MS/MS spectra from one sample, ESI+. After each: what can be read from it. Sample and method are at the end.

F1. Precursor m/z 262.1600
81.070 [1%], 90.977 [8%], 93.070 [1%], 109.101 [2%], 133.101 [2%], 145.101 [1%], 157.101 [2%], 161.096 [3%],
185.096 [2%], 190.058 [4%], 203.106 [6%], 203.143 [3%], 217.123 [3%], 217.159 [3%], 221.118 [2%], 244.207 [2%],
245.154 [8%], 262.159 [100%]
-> By mass alone: 157.101 C12H13+, 109.101 C8H13+, 81.070 C6H9+. Retention time: 8.3 min.

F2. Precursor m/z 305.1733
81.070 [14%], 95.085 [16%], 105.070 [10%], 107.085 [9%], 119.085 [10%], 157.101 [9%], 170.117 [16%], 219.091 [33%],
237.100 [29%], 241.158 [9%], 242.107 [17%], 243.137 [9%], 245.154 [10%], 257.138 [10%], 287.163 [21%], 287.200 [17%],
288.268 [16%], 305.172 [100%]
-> Neutral losses: H2O to 287.163, C2H4O2 to 245.154, CH2O2 + H2O to 241.158. By mass alone: 157.101 C12H13+, 119.085 C9H11+, 107.085 C8H11+, 105.070 C8H9+, 95.085 C7H11+, 81.070 C6H9+. Retention time: 8.3 min.

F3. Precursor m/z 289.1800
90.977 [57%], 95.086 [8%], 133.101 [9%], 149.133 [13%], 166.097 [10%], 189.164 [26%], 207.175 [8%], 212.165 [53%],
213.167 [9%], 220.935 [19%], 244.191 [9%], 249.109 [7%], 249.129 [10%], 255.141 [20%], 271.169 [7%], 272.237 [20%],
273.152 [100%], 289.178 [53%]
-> Best ion formula, uncertain: C18H25O3+. This scan alone may not settle the call. Much of the strong signal is not assigned to this ion. Retention time: 8.3 min.

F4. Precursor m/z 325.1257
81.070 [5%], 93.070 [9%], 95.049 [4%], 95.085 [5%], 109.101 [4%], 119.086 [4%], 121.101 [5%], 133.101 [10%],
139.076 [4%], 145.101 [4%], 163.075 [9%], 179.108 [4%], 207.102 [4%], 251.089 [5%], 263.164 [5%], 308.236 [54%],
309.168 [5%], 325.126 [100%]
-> Best ion formula, uncertain: C14H22NaO7+. Retention time: 8.3 min.

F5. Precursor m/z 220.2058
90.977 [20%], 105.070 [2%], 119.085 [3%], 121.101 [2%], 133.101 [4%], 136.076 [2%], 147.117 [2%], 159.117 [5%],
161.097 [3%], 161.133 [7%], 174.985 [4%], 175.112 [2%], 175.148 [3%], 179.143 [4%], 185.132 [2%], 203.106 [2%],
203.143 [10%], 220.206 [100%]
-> Best ion formula, uncertain: C15H26N+. Retention time: 8.3 min.

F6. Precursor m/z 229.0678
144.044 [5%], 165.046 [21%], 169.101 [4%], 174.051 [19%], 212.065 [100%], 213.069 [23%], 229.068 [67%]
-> Best ion formula, uncertain: C14H13OS+. The call may need more than this one scan. Estimated probability 0.70. Retention time: 8.4 min.
Peak assignments: 229.068 precursor | 212.065 C14H12S+• | 169.101 C13H13+ (COS lost)
Structure candidates for C14H12OS [M+H]+, most likely first: 0.11 2,8-dimethyldibenzothiophene 5-oxide, Cc1ccc2c(c1)-c1cc(C)ccc1S2=O | 0.03 2-methyl-9H-thioxanthene 10-oxide, Cc1ccc2c(c1)Cc1ccccc1S2=O | 0.86 something else

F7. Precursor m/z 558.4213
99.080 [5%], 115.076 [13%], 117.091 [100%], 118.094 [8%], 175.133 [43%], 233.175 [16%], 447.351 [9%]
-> [M+NH4]+ of C27H56O10; best candidate, uncertain: PPG (9), CC(O)COC(C)COC(C)COC(C)COC(C)COC(C)COC(C)COC(C)COC(C)CO. Likely class: Organooxygen compounds. Estimated probability 0.67. Retention time: 8.4 min.
Peak assignments: 233.175 C12H25O4+ | 175.133 C9H19O3+ | 117.091 C6H13O2+ | 115.076 C6H11O2+ | 99.080 C6H11O+
Structure candidates for C27H56O10 [M+NH4]+, most likely first: 0.67 PPG (9), CC(O)COC(C)COC(C)COC(C)COC(C)COC(C)COC(C)COC(C)COC(C)CO | 0.33 something else

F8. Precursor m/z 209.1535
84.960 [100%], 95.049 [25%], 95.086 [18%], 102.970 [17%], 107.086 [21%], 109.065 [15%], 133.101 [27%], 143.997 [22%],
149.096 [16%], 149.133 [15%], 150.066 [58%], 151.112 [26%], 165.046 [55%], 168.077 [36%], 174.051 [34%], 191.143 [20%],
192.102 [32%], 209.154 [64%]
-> The ion is C13H21O2+. Retention time: 8.4 min.

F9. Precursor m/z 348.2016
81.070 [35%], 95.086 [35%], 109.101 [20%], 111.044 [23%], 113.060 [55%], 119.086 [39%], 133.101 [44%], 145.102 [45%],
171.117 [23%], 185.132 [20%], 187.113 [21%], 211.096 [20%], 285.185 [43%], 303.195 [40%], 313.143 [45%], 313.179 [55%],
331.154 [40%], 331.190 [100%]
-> By mass alone: 171.117 C13H15+, 145.102 C11H13+, 133.101 C10H13+, 119.086 C9H11+, 109.101 C8H13+, 95.086 C7H11+, 81.070 C6H9+. Retention time: 8.4 min.

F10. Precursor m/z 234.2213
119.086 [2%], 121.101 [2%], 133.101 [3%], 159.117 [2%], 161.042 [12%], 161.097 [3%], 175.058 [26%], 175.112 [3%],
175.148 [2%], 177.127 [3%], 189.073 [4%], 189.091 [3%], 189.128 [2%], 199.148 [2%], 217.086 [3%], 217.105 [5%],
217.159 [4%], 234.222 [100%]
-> Best ion formula, uncertain: C16H28N+. The call may need more than this one scan. Retention time: 8.4 min.

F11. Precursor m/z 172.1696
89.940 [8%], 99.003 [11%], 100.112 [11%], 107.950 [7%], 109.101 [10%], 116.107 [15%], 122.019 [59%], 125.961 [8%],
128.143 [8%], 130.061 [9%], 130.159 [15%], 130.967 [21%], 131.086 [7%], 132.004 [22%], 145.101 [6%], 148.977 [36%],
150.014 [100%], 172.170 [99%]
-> Best ion formula, uncertain: C10H22NO+. Much of the strong signal is not assigned to this ion. Retention time: 8.4 min.

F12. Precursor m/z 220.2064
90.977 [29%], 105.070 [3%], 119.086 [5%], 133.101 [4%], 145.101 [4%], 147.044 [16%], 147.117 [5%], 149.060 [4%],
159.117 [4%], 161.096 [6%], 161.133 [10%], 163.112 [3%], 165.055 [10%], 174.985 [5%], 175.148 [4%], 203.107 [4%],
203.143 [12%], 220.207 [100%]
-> Best ion formula, uncertain: C15H26N+. Retention time: 8.5 min.

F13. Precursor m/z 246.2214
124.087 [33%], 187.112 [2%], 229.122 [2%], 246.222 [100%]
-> Best ion formula, uncertain: C17H28N+. Possibly formed in the source. Retention time: 8.5 min.

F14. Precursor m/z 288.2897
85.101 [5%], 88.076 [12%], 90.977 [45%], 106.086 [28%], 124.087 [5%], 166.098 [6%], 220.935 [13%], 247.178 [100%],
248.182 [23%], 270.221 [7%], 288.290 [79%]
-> Best ion formula, uncertain: C17H38NO2+. Retention time: 8.5 min.

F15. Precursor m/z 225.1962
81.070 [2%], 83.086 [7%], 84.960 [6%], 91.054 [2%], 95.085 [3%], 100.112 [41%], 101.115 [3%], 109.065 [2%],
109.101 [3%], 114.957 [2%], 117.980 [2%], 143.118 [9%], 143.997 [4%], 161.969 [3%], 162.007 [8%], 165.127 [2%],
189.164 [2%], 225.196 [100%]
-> [M+H]+ of C13H24N2O, probably Dicyclohexylurea, O=C(NC1CCCCC1)NC1CCCCC1. Estimated probability 0.83. Retention time: 8.6 min.
Peak assignments: 225.196 precursor | 165.127 C11H17O+ (C2H8N2 lost) | 143.118 C7H15N2O+ (*NC(=O)NC1CCCCC1) | 109.101 C8H13+ | 109.065 C7H9O+ | 100.112 C6H14N+ (*NC1CCCCC1) | 95.085 C7H11+ | 91.054 C7H7+ | 83.086 C6H11+ (*C1CCCCC1) | 81.070 C6H9+
Structure candidates for C13H24N2O [M+H]+, most likely first: 0.83 Dicyclohexylurea, O=C(NC1CCCCC1)NC1CCCCC1 | 0.17 something else

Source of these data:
Source given for the study: environmental samples
Acquired on: Q Exactive
Preparation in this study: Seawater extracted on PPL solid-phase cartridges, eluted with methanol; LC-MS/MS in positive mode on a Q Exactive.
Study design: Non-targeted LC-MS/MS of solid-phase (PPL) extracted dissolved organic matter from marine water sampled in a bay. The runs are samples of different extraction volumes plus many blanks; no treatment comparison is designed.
This injection: material: seawater dissolved organic matter; method: positive mode; extract: PPL solid-phase extraction
Dataset: Marine DOM Hawaii K-Bay Survey
